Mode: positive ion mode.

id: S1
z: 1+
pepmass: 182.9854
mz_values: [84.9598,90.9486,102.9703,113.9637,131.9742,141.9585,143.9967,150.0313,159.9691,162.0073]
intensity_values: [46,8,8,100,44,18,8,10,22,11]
Likely inorganic or metal-containing ion. Retention time: 4.0 min.

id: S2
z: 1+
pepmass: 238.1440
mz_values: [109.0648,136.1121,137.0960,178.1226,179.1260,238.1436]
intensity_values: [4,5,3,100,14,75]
Likely formula C13H19NO3 ([M+H]+, ion C13H20NO3+). Retention time: 4.0 min.
Peak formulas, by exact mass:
- m/z 109.0648 C7H9O+ loss of C6H11NO2
- m/z 136.1121 C9H14N+ loss of C4H6O3
- m/z 178.1226 C11H16NO+ loss of C2H4O2
- m/z 238.1436 C13H20NO3+ precursor

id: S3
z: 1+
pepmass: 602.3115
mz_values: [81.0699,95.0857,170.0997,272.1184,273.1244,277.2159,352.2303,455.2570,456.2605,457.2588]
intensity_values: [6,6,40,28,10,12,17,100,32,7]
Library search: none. No formula scored well. Fragments with one fitting formula: 95.0857 C7H11+, 81.0699 C6H9+. Retention time: 4.0 min.

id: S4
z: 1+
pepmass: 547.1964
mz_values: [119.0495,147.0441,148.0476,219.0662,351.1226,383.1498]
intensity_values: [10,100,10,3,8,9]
Likely formula C31H30O9 ([M+H]+, ion C31H31O9+). Retention time: 4.0 min.
Peak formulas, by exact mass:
- m/z 119.0495 C8H7O+
- m/z 147.0441 C9H7O2+
- m/z 351.1226 C21H19O5+ loss of C10H12O4
- m/z 383.1498 C22H23O6+ loss of C9H8O3

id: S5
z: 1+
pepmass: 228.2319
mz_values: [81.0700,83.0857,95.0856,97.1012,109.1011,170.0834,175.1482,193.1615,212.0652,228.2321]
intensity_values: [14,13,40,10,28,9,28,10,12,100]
Tentative composition C14H30NO+. Retention time: 4.0 min.
Peak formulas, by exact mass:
- m/z 81.0700 C6H9+ loss of C8H21NO
- m/z 83.0857 C6H11+ loss of C8H19NO
- m/z 95.0856 C7H11+ loss of C7H19NO
- m/z 97.1012 C7H13+ loss of C7H17NO
- m/z 109.1011 C8H13+ loss of C6H17NO
- m/z 228.2321 C14H30NO+ precursor

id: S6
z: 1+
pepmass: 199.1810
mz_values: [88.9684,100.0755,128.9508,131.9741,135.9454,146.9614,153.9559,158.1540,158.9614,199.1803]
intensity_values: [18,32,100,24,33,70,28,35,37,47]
The ion is C11H23N2O+. Another ion of the same compound would help confirm this. Much of the strong signal is not assigned to this ion. Retention time: 4.0 min.

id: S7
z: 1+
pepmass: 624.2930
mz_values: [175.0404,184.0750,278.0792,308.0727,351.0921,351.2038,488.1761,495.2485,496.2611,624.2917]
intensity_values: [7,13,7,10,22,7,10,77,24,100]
Tentative composition C28H47N3NaO9S+. This scan alone may not settle the call. Retention time: 4.1 min.
Peak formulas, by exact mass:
- m/z 175.0404 C5H12NaO3S+
- m/z 624.2917 C28H47N3NaO9S+ precursor

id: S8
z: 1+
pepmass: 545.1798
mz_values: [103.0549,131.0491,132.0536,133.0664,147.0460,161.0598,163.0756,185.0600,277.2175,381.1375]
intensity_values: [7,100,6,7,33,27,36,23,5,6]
Tentative composition C29H30NaO9+. This scan alone may not settle the call. Retention time: 4.1 min.
Peak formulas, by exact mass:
- m/z 103.0549 C8H7+
- m/z 131.0491 C9H7O+
- m/z 161.0598 C10H9O2+
- m/z 163.0756 C10H11O2+
- m/z 185.0600 C12H9O2+

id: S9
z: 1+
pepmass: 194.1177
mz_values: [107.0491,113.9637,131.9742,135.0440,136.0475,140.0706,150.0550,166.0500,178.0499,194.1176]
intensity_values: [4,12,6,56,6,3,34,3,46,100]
Tentative composition C11H16NO2+. Possibly formed in the source. Retention time: 4.1 min.
Peak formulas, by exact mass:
- m/z 107.0491 C7H7O+ loss of C4H9NO
- m/z 135.0440 C8H7O2+ loss of C3H9N
- m/z 140.0706 C7H10NO2+ loss of C4H6
- m/z 150.0550 C8H8NO2+ loss of C3H8
- m/z 194.1176 C11H16NO2+ precursor

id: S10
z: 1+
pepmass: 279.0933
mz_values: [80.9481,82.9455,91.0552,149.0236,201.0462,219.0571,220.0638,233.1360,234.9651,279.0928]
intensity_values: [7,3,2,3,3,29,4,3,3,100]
Tentative composition C18H16OP+. Retention time: 4.1 min.

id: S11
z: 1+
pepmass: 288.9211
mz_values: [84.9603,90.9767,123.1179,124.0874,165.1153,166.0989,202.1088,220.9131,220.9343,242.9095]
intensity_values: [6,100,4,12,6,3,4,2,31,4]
Likely inorganic or metal-containing ion. Retention time: 4.1 min.

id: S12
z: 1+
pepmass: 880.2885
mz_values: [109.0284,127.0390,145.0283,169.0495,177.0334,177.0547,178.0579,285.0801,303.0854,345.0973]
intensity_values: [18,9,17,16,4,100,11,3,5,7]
Tentatively COc1cc(C=CC(=O)OCC2OC(COC(C)=O)(OC3OC(COC(C)=O)C(O)C(OC(C)=O)C3OC(C)=O)C(OC(=O)C=Cc3ccc(O)c(OC)c3)C2O)ccc1O or a related isomer (C40H46O21, [M+NH4]+). Retention time: 4.1 min.
Peak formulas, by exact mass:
- m/z 109.0284 C6H5O2+
- m/z 127.0390 C6H7O3+
- m/z 145.0283 C9H5O2+
- m/z 169.0495 C8H9O4+
- m/z 177.0547 C10H9O3+
- m/z 303.0854 C16H15O6+
- m/z 345.0973 C18H17O7+
Ranked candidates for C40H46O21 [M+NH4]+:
- COc1cc(C=CC(=O)OCC2OC(COC(C)=O)(OC3OC(COC(C)=O)C(OC(C)=O)C(O)C3OC(C)=O)C(OC(=O)C=Cc3ccc(O)c(OC)c3)C2O)ccc1O 30%
- COc1cc(C=CC(=O)OCC2OC(COC(C)=O)(OC3OC(COC(C)=O)C(O)C(OC(C)=O)C3OC(C)=O)C(OC(=O)C=Cc3ccc(O)c(OC)c3)C2O)ccc1O 19%
- COc1cc(C=CC(=O)OCC2OC(COC(C)=O)(OC3OC(COC(C)=O)C(OC(C)=O)C(OC(C)=O)C3O)C(OC(=O)C=Cc3ccc(O)c(OC)c3)C2O)ccc1O 9%
- other 42%

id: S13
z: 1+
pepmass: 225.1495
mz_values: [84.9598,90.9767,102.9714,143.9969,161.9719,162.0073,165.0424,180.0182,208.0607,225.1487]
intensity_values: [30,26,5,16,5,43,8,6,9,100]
Tentative composition C13H21O3+. This scan alone may not settle the call. Much of the strong signal is not assigned to this ion. Retention time: 4.1 min.

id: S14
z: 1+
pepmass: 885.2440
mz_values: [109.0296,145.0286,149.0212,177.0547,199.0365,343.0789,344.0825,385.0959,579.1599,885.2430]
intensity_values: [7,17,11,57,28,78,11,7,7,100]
Tentatively COc1cc(C=CC(=O)OCC2OC(COC(C)=O)(OC3OC(COC(C)=O)C(O)C(OC(C)=O)C3OC(C)=O)C(OC(=O)C=Cc3ccc(O)c(OC)c3)C2O)ccc1O or a related isomer (C40H46O21, [M+Na]+). Retention time: 4.2 min.
Peak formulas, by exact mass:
- m/z 145.0286 C9H5O2+
- m/z 149.0212 C6H6NaO3+
- m/z 177.0547 C10H9O3+
- m/z 199.0365 C10H8NaO3+
- m/z 343.0789 C16H16NaO7+
- m/z 885.2430 C40H46NaO21+ precursor
Ranked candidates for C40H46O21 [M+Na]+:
- COc1cc(C=CC(=O)OCC2OC(COC(C)=O)(OC3OC(COC(C)=O)C(OC(C)=O)C(O)C3OC(C)=O)C(OC(=O)C=Cc3ccc(O)c(OC)c3)C2O)ccc1O 30%
- COc1cc(C=CC(=O)OCC2OC(COC(C)=O)(OC3OC(COC(C)=O)C(O)C(OC(C)=O)C3OC(C)=O)C(OC(=O)C=Cc3ccc(O)c(OC)c3)C2O)ccc1O 19%
- COc1cc(C=CC(=O)OCC2OC(COC(C)=O)(OC3OC(COC(C)=O)C(OC(C)=O)C(OC(C)=O)C3O)C(OC(=O)C=Cc3ccc(O)c(OC)c3)C2O)ccc1O 12%
- COc1cc(C=CC(=O)OCC2OC(CO)(OC3OC(COC(C)=O)C(OC(C)=O)C(OC(C)=O)C3OC(C)=O)C(OC(=O)C=Cc3ccc(O)c(OC)c3)C2O)ccc1O 6%
- other 33%

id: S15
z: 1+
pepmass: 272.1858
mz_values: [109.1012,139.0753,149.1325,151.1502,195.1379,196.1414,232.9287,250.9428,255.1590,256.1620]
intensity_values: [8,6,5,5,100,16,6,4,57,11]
Likely formula C14H22O4 ([M+NH4]+, ion C14H26NO4+). This scan alone may not settle the call. Retention time: 4.2 min.
Peak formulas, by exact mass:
- m/z 109.1012 C8H13+ loss of C6H13NO4
- m/z 139.0753 C8H11O2+ loss of C6H15NO2
- m/z 149.1325 C11H17+ loss of C3H9NO4
- m/z 195.1379 C12H19O2+ loss of C2H7NO2
- m/z 255.1590 C14H23O4+ loss of NH3

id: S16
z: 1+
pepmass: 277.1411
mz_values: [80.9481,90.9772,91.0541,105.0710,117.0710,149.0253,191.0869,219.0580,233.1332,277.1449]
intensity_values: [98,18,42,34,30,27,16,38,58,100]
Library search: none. No formula scored well. Fragments with one fitting formula: 105.0710 C8H9+, 91.0541 C7H7+. Commonly read as 91.0541 (benzyl or tropylium), though other structures fit. Retention time: 4.2 min.

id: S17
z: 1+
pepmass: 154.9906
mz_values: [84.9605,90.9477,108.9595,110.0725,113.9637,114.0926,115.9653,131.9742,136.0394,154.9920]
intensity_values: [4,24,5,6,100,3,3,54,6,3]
Likely inorganic or metal-containing ion. Retention time: 4.2 min.

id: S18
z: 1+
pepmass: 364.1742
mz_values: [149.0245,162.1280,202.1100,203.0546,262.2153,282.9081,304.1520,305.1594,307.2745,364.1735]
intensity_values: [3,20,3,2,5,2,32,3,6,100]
Tentative composition C17H27NNaO6+. Retention time: 4.2 min.
Peak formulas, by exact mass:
- m/z 149.0245 C8H5O3+
- m/z 162.1280 C11H16N+
- m/z 203.0546 C8H11O6+ loss of C9H16NNa
- m/z 304.1520 C15H23NNaO4+ loss of C2H4O2
- m/z 364.1735 C17H27NNaO6+ precursor

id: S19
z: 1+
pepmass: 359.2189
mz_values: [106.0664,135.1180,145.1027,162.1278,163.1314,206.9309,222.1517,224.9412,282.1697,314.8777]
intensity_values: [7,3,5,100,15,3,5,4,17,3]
Tentative composition C17H31N2O6+. Another ion of the same compound would help confirm this. Retention time: 4.2 min.
Peak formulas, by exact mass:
- m/z 162.1278 C11H16N+ loss of C6H15NO6
- m/z 282.1697 C15H24NO4+ loss of C2H7NO2

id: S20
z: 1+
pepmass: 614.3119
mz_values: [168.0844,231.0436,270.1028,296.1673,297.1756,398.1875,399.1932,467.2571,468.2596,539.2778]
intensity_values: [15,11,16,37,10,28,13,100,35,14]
Likely formula C29H47N3O9S ([M+H]+, ion C29H48N3O9S+). Likely class: Carboxylic acids and derivatives. Another ion of the same compound would help confirm this. Retention time: 4.3 min.
Peak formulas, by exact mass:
- m/z 168.0844 C9H14NS+
- m/z 270.1028 C18H12N3+
- m/z 296.1673 C16H26NO2S+
- m/z 297.1756 C16H27NO2S+•
- m/z 398.1875 C19H30N2O5S+•
- m/z 539.2778 C27H43N2O7S+ loss of C2H5NO2

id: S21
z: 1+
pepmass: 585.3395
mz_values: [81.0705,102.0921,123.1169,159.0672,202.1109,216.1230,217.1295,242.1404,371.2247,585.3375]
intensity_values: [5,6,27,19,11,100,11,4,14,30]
Tentative composition C29H49N2O10+. Retention time: 4.3 min.
Peak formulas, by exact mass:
- m/z 81.0705 C6H9+
- m/z 102.0921 C5H12NO+
- m/z 123.1169 C9H15+
- m/z 159.0672 C10H9NO+•
- m/z 202.1109 C12H14N2O+•
- m/z 216.1230 C10H18NO4+
- m/z 242.1404 C12H20NO4+
- m/z 585.3375 C29H49N2O10+ precursor

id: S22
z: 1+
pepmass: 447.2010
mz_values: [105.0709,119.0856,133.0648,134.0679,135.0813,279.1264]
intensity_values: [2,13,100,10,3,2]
Likely formula C24H30O8 ([M+H]+, ion C24H31O8+). Likely class: Benzene and substituted derivatives. Retention time: 4.4 min.
Peak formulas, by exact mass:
- m/z 119.0856 C9H11+
- m/z 133.0648 C9H9O+

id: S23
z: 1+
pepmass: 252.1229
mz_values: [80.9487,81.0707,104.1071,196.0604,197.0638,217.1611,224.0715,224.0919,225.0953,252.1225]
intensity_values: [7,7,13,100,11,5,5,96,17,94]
Likely CCOC(=O)c1cc(C(=O)OCC)c(C)nc1C (C13H17NO4, [M+H]+). Retention time: 4.4 min.
Peak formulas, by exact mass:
- m/z 81.0707 C6H9+ loss of C7H9NO4
- m/z 104.1071 C5H14NO+ loss of C8H4O3
- m/z 196.0604 C9H10NO4+ loss of C4H8
- m/z 224.0919 C11H14NO4+ loss of C2H4
- m/z 252.1225 C13H18NO4+ precursor
Ranked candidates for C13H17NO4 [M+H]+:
- CCOC(=O)c1cc(C(=O)OCC)c(C)nc1C 73%
- other 27%

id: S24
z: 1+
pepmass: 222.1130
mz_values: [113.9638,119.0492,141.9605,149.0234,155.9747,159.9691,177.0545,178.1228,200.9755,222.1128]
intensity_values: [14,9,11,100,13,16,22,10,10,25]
Tentative composition C12H16NO3+. This scan alone may not settle the call. Retention time: 4.4 min.
Peak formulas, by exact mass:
- m/z 119.0492 C8H7O+ loss of C4H9NO2
- m/z 149.0234 C8H5O3+ loss of C4H11N
- m/z 177.0545 C10H9O3+ loss of C2H7N
- m/z 178.1228 C11H16NO+ loss of CO2
- m/z 222.1128 C12H16NO3+ precursor

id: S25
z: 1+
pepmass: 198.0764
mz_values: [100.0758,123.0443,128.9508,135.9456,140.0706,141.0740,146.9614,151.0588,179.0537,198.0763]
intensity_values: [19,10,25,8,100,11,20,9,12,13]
Tentative composition C9H12NO4+. Retention time: 4.4 min.
Peak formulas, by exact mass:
- m/z 100.0758 C5H10NO+ loss of C4H2O3
- m/z 123.0443 C7H7O2+ loss of C2H5NO2
- m/z 140.0706 C7H10NO2+ loss of C2H2O2
- m/z 198.0763 C9H12NO4+ precursor

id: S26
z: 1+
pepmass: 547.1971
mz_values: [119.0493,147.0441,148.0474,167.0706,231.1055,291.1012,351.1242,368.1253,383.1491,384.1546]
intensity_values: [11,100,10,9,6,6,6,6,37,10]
Likely formula C31H30O9 ([M+H]+, ion C31H31O9+). Retention time: 4.4 min.
Peak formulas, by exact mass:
- m/z 119.0493 C8H7O+
- m/z 147.0441 C9H7O2+
- m/z 167.0706 C9H11O3+
- m/z 291.1012 C19H15O3+
- m/z 351.1242 C21H19O5+ loss of C10H12O4
- m/z 383.1491 C22H23O6+ loss of C9H8O3

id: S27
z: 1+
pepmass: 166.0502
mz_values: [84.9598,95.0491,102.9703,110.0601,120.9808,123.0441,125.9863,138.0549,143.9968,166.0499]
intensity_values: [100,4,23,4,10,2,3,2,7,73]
Reads as calcium adduct ion (CaC2H12N3O3+). Retention time: 4.4 min.

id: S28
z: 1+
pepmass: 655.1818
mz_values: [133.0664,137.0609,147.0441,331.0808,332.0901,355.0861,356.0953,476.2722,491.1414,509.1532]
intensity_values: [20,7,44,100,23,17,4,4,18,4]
Tentative composition C36H31O12+. This scan alone may not settle the call. Retention time: 4.4 min.
Peak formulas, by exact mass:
- m/z 137.0609 C8H9O2+
- m/z 147.0441 C9H7O2+
- m/z 331.0808 C17H15O7+
- m/z 332.0901 C17H16O7+•
- m/z 355.0861 C12H19O12+

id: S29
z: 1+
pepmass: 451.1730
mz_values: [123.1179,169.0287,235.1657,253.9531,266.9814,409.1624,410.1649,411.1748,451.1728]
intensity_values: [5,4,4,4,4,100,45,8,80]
Likely formula C24H28O7 ([M+Na]+, ion C24H28NaO7+). Retention time: 4.4 min.
Peak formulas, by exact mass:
- m/z 123.1179 C9H15+
- m/z 409.1624 C22H26NaO6+ loss of C2H2O
- m/z 451.1728 C24H28NaO7+ precursor
Ranked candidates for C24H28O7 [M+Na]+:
- COc1cc(CC(C)C(C)C(=O)c2ccc(OC(C)=O)c(OC)c2)ccc1OC(C)=O 18%
- COc1cc2c(c(OC(C)=O)c1OC)-c1c(cc3c(c1OC)OCO3)CC(C)C(C)C2 5%
- COc1cc(CC2COCC2Cc2ccc(OC(C)=O)c(OC)c2)ccc1OC(C)=O (in silico) 3%
- other 74%

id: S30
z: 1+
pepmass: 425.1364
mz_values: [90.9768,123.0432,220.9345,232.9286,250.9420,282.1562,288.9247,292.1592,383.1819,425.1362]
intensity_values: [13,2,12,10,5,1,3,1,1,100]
The ion is C22H26KO6+. Another ion of the same compound would help confirm this. Retention time: 4.4 min.

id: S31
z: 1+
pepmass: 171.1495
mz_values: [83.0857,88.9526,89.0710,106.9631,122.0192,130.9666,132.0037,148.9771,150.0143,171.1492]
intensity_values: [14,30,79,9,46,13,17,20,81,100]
Tentative composition C9H19N2O+. This spectrum alone may not be enough to confirm it. Much of the strong signal is not assigned to this ion. Retention time: 4.4 min.

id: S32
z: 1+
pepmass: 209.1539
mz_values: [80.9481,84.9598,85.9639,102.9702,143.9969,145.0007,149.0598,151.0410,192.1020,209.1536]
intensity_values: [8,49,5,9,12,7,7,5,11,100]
Tentative composition C13H21O2+. Another ion of the same compound would help confirm this. Retention time: 4.4 min.

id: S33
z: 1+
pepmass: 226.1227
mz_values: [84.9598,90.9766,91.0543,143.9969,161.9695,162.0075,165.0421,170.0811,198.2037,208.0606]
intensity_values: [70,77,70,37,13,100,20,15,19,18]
Tentative composition C15H16NO+. Much of the strong signal is not assigned to this ion. Retention time: 4.5 min.

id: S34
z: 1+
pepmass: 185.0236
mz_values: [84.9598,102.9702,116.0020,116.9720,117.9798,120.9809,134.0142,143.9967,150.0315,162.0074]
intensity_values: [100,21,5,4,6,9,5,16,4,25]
Reads as calcium adduct ion (CaC5H9N2O3+). Retention time: 4.5 min.

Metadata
Organism: Zea mays with Bacillus subtilis
Mass spectrometer: Q-Exactive
Study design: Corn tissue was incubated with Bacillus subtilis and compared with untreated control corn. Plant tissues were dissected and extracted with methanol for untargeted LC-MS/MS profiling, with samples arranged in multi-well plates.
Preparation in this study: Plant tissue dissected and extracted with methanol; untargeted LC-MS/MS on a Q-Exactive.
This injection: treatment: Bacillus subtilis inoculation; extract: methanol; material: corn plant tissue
Dataset: Corn-Bacillus Interaction V
Keywords: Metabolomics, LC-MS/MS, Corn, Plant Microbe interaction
